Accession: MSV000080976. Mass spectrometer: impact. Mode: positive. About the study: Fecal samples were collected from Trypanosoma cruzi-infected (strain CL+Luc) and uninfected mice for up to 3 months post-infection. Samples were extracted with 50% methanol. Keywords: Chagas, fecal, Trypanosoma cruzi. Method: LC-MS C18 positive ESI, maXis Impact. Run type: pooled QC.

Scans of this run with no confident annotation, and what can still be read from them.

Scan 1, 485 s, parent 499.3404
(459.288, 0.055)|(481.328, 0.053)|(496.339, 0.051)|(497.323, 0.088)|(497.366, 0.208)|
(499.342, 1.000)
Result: Best ion formula, uncertain: C29H48NaO5+. This scan alone may not settle the call.

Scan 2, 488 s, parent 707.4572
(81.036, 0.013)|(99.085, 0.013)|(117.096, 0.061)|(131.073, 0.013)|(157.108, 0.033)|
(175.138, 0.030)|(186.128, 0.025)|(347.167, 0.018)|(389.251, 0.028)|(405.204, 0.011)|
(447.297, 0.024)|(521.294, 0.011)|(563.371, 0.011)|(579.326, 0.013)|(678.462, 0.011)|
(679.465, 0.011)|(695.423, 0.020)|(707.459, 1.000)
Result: Best ion formula, uncertain: C34H68NaO13+. This scan alone may not settle the call.

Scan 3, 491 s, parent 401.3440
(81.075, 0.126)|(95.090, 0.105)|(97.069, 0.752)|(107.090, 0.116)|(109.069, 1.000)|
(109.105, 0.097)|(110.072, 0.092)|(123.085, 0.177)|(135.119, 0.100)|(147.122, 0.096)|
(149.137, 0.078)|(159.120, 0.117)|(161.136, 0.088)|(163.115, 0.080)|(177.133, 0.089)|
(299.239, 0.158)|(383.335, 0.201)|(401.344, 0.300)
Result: Likely formula C27H44O2 ([M+H]+, ion C27H45O2+). Much of the strong signal is not assigned to this ion.

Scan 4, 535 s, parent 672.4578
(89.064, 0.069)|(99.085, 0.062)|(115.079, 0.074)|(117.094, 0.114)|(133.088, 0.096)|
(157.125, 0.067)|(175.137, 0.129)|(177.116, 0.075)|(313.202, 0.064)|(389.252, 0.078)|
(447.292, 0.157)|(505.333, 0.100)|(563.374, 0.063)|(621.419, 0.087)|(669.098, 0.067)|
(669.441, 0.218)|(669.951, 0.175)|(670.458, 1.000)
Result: Best ion formula, uncertain: C32H66NO13+. This spectrum alone may not be enough to confirm it. Much of the strong signal is not assigned to this ion.

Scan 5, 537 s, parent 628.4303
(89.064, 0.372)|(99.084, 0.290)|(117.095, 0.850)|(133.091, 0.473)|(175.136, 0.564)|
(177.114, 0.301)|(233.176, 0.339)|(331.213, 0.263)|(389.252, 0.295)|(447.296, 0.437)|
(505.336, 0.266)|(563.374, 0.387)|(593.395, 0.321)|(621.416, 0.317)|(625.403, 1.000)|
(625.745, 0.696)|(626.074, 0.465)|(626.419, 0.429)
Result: Likely siloxane background ion. This scan alone may not settle the call.

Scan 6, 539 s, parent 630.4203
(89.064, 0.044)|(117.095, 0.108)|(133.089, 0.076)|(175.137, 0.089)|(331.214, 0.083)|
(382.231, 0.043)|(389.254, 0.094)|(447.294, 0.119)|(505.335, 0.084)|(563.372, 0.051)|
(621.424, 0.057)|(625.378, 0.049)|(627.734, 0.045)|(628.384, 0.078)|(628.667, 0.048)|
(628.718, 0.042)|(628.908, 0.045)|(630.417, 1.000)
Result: Likely siloxane background ion. This scan alone may not settle the call.

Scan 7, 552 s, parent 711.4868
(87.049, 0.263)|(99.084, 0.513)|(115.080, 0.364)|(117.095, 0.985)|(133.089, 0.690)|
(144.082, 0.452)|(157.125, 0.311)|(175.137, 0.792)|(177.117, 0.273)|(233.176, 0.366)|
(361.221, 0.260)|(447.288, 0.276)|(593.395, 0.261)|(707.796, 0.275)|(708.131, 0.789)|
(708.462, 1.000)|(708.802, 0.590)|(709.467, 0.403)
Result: Not annotated.

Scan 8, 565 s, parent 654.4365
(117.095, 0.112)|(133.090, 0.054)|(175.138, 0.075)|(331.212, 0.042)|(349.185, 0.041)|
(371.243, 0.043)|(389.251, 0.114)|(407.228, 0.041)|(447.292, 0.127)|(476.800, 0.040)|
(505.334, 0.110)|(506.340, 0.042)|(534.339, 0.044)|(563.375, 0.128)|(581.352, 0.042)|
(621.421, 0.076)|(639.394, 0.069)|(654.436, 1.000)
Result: Neutral losses: C3H9NO2 to 563.375. Tentative formulas, best first: C32H65NO10P+ 0.23.

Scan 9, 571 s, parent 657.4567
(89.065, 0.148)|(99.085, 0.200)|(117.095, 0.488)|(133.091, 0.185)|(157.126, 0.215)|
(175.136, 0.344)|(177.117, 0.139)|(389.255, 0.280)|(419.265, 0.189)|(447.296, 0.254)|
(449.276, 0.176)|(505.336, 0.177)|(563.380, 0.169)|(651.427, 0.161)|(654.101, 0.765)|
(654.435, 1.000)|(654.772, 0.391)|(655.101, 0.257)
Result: Best ion formula, uncertain: C34H66NaO10+. This spectrum alone may not be enough to confirm it. Much of the strong signal is not assigned to this ion.

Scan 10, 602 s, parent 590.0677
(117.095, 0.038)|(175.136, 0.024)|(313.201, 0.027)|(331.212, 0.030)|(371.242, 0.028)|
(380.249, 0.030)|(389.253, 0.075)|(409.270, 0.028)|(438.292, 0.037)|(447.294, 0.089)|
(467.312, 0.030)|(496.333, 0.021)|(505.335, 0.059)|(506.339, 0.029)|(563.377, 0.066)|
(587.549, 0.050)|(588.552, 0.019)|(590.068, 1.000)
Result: Likely inorganic or metal-containing ion. This scan alone may not settle the call.

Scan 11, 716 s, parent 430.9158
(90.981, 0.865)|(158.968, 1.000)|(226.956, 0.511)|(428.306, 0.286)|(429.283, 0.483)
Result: Likely inorganic or metal-containing ion.

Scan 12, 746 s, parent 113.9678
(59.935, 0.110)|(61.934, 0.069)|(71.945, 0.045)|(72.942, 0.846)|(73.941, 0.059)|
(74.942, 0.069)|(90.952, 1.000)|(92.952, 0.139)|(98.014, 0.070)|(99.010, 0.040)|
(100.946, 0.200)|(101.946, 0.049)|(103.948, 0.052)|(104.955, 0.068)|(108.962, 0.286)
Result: Likely inorganic or metal-containing ion.

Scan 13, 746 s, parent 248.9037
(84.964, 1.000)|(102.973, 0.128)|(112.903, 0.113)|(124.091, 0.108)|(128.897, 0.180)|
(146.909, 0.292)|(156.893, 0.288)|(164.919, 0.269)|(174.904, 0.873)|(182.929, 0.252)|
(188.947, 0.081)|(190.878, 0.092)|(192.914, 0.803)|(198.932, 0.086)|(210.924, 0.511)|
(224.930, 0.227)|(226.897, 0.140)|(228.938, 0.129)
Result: Likely inorganic or metal-containing ion.

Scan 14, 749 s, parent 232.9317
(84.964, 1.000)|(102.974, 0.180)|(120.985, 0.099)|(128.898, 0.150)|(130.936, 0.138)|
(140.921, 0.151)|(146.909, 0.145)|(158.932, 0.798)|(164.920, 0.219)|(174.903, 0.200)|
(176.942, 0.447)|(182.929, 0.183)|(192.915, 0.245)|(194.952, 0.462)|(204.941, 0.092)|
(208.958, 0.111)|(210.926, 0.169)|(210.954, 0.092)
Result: Likely inorganic or metal-containing ion.
